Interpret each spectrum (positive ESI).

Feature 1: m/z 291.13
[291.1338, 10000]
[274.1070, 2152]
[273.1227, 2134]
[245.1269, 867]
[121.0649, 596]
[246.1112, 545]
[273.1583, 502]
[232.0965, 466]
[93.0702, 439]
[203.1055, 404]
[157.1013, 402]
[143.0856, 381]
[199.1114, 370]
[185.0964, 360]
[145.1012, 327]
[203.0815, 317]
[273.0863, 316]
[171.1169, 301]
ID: By mass alone: 93.0702 C7H9+. Retention time: 3.4 min.

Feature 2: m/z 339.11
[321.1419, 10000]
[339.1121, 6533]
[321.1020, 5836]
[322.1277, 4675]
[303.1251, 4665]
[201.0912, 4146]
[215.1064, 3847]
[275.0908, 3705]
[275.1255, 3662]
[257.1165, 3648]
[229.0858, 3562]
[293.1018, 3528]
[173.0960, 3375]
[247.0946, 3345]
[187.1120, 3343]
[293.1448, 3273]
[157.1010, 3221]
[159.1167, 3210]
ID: Likely calcium adduct ion: CaC14H20N4O2Na+. Retention time: 3.4 min.

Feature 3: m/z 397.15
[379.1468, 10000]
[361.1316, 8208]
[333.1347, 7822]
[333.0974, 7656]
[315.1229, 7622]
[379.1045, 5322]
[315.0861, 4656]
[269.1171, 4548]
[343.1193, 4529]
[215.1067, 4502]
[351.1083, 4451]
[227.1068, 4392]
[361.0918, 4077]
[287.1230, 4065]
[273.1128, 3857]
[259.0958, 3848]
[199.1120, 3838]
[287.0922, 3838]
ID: No annotation. Retention time: 3.4 min.

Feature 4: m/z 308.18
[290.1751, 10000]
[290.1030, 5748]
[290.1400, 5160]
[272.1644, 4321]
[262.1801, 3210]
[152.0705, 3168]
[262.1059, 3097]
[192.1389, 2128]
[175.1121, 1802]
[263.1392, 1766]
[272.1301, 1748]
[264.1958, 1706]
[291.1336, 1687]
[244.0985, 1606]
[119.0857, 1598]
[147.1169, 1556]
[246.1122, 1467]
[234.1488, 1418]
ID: By mass alone: 147.1169 C11H15+, 119.0857 C9H11+. Retention time: 3.4 min.

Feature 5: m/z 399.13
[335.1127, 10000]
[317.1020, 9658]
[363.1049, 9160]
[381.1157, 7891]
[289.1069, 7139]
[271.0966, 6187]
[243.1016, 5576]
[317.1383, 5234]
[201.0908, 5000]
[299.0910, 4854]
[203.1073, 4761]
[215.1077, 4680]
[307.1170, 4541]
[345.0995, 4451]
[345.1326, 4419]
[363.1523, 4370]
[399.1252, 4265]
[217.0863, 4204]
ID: Likely calcium adduct ion: CaC15H28O8Na+. Retention time: 3.4 min.

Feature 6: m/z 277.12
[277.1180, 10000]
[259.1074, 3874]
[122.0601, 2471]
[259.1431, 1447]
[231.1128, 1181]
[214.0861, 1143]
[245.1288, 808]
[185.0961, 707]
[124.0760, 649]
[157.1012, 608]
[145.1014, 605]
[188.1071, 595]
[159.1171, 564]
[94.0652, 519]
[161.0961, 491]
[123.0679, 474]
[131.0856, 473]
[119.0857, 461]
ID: By mass alone: 159.1171 C12H15+, 131.0856 C10H11+, 124.0760 C7H10NO+, 119.0857 C9H11+, 94.0652 C6H8N+. Retention time: 3.4 min.

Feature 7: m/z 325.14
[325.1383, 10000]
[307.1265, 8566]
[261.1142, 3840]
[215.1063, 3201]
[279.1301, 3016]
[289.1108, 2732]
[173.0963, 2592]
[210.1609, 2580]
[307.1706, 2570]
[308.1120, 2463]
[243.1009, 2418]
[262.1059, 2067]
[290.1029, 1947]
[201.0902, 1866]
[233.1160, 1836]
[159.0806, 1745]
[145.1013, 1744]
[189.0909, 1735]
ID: Not annotated. Retention time: 3.4 min.

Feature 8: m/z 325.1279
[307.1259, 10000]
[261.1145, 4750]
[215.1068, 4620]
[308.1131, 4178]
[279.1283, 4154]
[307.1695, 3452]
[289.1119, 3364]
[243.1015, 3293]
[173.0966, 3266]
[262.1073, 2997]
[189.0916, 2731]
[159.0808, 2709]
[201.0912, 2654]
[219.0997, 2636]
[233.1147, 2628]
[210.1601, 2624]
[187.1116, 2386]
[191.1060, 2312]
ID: Unknown. Retention time: 3.4 min.

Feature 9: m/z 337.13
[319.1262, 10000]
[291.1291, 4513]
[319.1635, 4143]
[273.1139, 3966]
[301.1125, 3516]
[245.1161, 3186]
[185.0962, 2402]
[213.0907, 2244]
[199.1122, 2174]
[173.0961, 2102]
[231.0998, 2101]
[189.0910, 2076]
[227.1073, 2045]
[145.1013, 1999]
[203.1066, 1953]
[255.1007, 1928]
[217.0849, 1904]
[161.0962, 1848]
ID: Not annotated. Retention time: 3.4 min.

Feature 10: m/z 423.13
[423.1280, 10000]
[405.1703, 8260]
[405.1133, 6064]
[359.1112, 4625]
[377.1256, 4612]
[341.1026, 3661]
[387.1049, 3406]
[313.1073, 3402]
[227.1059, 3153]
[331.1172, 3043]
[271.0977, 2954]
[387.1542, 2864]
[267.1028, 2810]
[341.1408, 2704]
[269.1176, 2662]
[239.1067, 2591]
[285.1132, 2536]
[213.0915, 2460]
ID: Likely metal adduct ion. Retention time: 3.5 min.

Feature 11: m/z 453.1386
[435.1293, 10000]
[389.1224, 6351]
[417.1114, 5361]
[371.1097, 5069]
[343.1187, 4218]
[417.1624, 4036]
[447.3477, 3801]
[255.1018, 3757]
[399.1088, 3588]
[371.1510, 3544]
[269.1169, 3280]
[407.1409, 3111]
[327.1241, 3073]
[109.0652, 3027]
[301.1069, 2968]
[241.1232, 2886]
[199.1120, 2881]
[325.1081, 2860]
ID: By mass alone: 109.0652 C7H9O+. Retention time: 3.5 min.

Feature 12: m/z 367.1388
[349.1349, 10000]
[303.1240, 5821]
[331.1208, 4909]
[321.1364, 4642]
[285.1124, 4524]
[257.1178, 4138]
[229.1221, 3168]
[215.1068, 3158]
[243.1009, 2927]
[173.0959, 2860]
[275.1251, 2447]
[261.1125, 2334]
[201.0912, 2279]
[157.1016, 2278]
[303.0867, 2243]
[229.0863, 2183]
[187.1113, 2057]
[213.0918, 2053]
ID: No annotation. Retention time: 3.5 min.

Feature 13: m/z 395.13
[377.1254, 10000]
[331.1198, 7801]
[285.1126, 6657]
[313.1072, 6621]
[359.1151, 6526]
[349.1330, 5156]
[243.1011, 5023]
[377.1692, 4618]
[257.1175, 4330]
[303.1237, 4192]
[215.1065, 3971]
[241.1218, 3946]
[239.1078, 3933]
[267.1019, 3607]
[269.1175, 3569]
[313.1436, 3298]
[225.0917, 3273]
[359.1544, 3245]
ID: Unassigned. Retention time: 3.5 min.

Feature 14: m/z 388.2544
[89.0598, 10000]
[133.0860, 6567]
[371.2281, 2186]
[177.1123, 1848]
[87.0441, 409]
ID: By mass alone: 89.0598 C4H9O2+. Commonly read as 89.0598 (polyethylene glycol unit), though other structures fit. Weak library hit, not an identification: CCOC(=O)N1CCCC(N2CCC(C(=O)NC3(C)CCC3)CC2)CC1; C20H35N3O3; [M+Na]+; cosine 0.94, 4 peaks. Retention time: 3.5 min.

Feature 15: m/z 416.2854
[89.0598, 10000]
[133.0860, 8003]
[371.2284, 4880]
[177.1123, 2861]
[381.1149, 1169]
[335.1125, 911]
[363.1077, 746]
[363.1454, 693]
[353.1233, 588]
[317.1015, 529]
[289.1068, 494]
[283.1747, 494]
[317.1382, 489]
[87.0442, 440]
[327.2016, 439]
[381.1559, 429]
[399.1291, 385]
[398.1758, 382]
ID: By mass alone: 89.0598 C4H9O2+. Commonly read as 89.0598 (polyethylene glycol unit), though other structures fit. Retention time: 3.5 min.

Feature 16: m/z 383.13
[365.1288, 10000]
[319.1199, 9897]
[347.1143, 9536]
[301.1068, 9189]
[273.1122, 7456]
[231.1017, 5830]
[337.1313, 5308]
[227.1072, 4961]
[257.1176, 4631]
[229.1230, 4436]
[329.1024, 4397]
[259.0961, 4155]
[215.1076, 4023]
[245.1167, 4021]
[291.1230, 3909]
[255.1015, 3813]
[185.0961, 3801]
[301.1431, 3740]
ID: Likely calcium adduct ion: CaC18H28O4Cl+. Retention time: 3.6 min.

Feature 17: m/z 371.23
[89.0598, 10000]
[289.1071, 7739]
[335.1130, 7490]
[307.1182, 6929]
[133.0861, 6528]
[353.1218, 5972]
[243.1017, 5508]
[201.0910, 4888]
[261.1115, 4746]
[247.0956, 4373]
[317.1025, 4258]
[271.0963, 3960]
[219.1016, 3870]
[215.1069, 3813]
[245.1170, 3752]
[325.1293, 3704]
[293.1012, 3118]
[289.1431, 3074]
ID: By mass alone: 89.0598 C4H9O2+. Commonly read as 89.0598 (polyethylene glycol unit), though other structures fit. Retention time: 3.6 min.

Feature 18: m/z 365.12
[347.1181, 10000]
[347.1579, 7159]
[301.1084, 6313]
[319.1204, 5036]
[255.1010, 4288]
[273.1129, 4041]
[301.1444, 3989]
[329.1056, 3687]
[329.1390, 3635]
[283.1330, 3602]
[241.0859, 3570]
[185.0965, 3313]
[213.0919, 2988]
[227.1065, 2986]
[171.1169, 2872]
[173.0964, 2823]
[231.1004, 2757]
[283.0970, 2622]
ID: Likely calcium adduct ion: CaC16H25N2O3S+. This scan alone may not settle the call. Retention time: 3.6 min.

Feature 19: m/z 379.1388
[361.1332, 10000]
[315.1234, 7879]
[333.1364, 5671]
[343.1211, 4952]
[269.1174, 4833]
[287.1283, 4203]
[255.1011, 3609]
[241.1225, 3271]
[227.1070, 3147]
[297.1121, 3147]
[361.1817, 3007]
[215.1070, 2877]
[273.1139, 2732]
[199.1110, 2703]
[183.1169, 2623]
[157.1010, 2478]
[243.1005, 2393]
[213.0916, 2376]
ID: No annotation. Retention time: 3.6 min.

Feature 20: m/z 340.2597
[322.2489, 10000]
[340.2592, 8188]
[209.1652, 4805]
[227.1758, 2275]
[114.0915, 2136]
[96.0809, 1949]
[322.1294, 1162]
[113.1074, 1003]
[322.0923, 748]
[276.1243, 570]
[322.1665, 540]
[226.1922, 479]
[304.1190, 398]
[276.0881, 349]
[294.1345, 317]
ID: By mass alone: 113.1074 C6H13N2+, 96.0809 C6H10N+. Retention time: 3.6 min.

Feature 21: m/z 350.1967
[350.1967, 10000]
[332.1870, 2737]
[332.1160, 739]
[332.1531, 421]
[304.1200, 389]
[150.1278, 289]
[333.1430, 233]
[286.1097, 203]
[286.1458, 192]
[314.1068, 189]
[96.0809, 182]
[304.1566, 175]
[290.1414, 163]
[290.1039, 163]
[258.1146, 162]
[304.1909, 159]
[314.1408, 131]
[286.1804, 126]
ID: By mass alone: 150.1278 C10H16N+, 96.0809 C6H10N+. Retention time: 3.6 min.

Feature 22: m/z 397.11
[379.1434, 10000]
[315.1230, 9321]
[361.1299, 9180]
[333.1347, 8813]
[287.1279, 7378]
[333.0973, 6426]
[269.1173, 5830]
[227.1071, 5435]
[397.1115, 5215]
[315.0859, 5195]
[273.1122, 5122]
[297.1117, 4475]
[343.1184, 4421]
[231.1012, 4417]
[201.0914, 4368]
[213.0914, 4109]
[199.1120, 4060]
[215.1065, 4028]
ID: Likely calcium adduct ion: CaC16H25N2O5S+. This scan alone may not settle the call. Retention time: 3.7 min.

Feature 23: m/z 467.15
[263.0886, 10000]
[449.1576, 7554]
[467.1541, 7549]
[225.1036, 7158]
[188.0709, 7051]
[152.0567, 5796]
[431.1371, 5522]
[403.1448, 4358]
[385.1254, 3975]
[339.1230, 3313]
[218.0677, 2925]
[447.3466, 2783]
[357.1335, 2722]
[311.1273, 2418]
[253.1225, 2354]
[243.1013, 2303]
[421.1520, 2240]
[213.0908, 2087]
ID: Unknown. Retention time: 3.7 min.

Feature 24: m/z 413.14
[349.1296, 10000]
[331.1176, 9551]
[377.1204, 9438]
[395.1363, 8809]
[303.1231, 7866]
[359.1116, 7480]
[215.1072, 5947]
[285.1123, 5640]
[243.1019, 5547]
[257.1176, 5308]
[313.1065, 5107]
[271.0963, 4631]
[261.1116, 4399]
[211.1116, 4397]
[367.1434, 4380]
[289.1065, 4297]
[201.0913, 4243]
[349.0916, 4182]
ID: Likely calcium adduct ion: CaC14H31NO8S+. This scan alone may not settle the call. Retention time: 3.7 min.

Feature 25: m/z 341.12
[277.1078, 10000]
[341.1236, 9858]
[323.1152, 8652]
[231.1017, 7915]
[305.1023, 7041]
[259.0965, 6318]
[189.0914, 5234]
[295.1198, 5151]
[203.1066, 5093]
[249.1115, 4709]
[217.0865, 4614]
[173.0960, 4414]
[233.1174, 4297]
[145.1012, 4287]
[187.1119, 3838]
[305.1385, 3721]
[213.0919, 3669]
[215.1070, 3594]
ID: Likely calcium adduct ion: CaC14H25N2O3S+. Retention time: 3.7 min.

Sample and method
Source given for the study: environmental samples
Acquired on: Q Exactive
Preparation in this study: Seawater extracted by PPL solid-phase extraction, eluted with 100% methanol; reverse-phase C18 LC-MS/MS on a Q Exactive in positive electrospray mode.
This injection: latitude and longitude as deposited: 34.85 N, 121.47 W; method: C18 reverse phase, positive ESI, Q Exactive; extract: PPL solid-phase extraction, methanol elution; material: seawater dissolved organic matter
Title: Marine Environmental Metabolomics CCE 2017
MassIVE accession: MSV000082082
